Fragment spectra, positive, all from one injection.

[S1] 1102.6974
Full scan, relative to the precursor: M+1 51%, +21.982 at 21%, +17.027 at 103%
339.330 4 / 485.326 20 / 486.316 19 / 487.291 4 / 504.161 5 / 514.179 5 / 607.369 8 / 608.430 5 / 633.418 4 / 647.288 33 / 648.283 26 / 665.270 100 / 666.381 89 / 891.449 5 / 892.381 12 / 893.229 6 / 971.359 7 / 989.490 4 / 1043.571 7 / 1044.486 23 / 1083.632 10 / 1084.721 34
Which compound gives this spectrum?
[M+H]+ of C60H92N8O11; a weak lead is Aureobasidin A, CCC(C)C1NC(=O)C2CCCN2C(=O)C(Cc2ccccc2)N(C)C(=O)C(Cc2ccccc2)NC(=O)C(C(C)C)N(C)C(=O)C(C(C)CC)OC(=O)C(C(C)(C)O)N(C)C(=O)C(CC(C)C)NC(=O)C(C(C)C)N(C)C1=O or something close to it. The selected precursor is its M+1 isotope peak. Confidence 0.52. RT = 718 s Collision energy 35.

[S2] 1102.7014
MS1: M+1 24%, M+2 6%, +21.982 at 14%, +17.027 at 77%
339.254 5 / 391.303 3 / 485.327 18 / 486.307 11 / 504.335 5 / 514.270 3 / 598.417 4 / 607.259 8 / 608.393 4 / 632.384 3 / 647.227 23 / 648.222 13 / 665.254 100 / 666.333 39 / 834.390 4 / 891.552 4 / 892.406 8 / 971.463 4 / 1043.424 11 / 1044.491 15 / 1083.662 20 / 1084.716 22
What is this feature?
[M+H]+ of C60H92N8O11; a weak lead is Aureobasidin A, CCC(C)C1NC(=O)C2CCCN2C(=O)C(Cc2ccccc2)N(C)C(=O)C(Cc2ccccc2)NC(=O)C(C(C)C)N(C)C(=O)C(C(C)CC)OC(=O)C(C(C)(C)O)N(C)C(=O)C(CC(C)C)NC(=O)C(C(C)C)N(C)C1=O or something close to it. The selected precursor is its M+1 isotope peak. Confidence 0.52. RT = 719 s Collision energy 35.

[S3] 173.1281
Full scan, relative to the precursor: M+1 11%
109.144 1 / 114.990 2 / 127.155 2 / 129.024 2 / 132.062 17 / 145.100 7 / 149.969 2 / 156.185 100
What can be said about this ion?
The ion is C8H17N2O2+. A better scan would help confirm this. Some main peaks are unassigned, so the spectrum may be mixed. RT = 721 s Collision energy 35.

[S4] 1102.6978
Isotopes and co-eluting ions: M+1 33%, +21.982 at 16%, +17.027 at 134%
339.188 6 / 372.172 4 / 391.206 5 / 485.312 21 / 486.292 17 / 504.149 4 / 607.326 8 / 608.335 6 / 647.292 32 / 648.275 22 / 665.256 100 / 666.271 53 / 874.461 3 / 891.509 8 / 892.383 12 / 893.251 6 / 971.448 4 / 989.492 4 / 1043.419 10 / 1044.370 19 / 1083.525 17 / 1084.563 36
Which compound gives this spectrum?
[M+H]+ of C60H92N8O11; a weak lead is Aureobasidin A, CCC(C)C1NC(=O)C2CCCN2C(=O)C(Cc2ccccc2)N(C)C(=O)C(Cc2ccccc2)NC(=O)C(C(C)C)N(C)C(=O)C(C(C)CC)OC(=O)C(C(C)(C)O)N(C)C(=O)C(CC(C)C)NC(=O)C(C(C)C)N(C)C1=O or something close to it. The selected precursor is its M+1 isotope peak. Confidence 0.52. RT = 723 s Collision energy 35.

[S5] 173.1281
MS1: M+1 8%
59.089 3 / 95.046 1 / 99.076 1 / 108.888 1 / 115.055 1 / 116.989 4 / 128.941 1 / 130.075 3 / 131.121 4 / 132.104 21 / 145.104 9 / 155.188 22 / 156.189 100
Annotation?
The ion is C8H17N2O2+. A better scan would help confirm this. Some main peaks are unassigned, so the spectrum may be mixed. RT = 724 s Collision energy 35.

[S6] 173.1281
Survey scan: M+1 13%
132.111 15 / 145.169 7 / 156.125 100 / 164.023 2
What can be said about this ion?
The ion is C8H17N2O2+. A better scan would help confirm this. Confidence 0.97. RT = 725 s Collision energy 35.

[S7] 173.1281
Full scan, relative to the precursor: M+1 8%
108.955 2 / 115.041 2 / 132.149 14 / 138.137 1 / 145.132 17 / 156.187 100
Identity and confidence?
The ion is C8H17N2O2+. A better scan would help confirm this. Some main peaks are unassigned, so the spectrum may be mixed. RT = 727 s Collision energy 35.

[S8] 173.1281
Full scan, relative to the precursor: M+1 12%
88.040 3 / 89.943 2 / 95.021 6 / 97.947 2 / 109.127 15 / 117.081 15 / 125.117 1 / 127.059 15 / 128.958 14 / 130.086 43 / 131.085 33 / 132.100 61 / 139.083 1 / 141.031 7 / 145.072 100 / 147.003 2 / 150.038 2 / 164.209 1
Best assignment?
Tentative composition C8H17N2O2+. A better scan would help confirm this. Some main peaks are unassigned, so the spectrum may be mixed. RT = 729 s Collision energy 35.

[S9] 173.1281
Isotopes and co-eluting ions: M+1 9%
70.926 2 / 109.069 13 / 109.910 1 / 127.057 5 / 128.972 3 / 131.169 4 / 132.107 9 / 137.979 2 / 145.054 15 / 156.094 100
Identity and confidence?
Tentative composition C8H17N2O2+. A better scan would help confirm this. Some main peaks are unassigned, so the spectrum may be mixed. RT = 731 s Collision energy 35.

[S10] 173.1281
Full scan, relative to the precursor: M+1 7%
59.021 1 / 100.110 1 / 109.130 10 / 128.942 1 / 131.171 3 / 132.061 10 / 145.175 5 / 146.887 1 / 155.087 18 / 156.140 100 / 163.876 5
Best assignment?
Tentative composition C8H17N2O2+. A better scan would help confirm this. Some main peaks are unassigned, so the spectrum may be mixed. RT = 733 s Collision energy 35.

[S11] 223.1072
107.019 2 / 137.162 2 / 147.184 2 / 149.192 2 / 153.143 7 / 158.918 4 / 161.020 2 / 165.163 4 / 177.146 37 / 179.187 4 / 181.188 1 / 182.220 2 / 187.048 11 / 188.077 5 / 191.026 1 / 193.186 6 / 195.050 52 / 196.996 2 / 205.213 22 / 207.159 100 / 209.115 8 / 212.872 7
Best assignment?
The ion is C11H15N2O3+. This ion alone may not settle the call. Some main peaks are unassigned, so the spectrum may be mixed. RT = 733 s Collision energy 35.

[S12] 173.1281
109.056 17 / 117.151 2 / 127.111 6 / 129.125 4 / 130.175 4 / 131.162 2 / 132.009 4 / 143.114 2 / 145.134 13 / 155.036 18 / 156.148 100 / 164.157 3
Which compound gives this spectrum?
Tentative composition C8H17N2O2+. A better scan would help confirm this. Some main peaks are unassigned, so the spectrum may be mixed. RT = 734 s Collision energy 35.

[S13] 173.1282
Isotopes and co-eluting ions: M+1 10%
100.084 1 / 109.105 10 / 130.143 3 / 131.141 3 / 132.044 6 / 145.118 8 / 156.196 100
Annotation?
Tentative composition C8H17N2O2+. A better scan would help confirm this. Some main peaks are unassigned, so the spectrum may be mixed. RT = 737 s Collision energy 35.

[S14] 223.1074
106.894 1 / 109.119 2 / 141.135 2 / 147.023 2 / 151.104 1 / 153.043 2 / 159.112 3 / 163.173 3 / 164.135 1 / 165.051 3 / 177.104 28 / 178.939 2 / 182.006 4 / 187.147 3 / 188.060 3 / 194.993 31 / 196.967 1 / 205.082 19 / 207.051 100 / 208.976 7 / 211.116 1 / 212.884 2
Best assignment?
The ion is C11H15N2O3+. This ion alone may not settle the call. Some main peaks are unassigned, so the spectrum may be mixed. RT = 738 s Collision energy 35.

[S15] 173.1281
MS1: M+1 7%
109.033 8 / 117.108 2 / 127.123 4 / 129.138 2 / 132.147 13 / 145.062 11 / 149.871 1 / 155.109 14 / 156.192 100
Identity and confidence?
The ion is C8H17N2O2+. A better scan would help confirm this. Some main peaks are unassigned, so the spectrum may be mixed. RT = 739 s Collision energy 35.

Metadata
Species named by the depositors: Brassica oleracea var. capitata
Mass spectrometer: LTQ-FT (Thermo Fisher Scientific)
Run details: tissue: leaf; organism: Brassica oleracea var. capitata; cultivar: Hatukoi
Study: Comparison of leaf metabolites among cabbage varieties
